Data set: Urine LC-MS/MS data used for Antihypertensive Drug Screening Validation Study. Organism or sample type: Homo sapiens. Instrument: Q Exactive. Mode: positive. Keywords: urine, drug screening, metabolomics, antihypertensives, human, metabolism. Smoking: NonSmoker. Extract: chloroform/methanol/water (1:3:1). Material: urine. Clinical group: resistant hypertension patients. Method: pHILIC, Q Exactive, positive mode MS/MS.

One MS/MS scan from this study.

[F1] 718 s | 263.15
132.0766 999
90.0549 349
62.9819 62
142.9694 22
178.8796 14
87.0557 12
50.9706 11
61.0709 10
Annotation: Possibly a dimer of the ion at 132.0766. Small ions: 90.0549 C3H8NO2+.
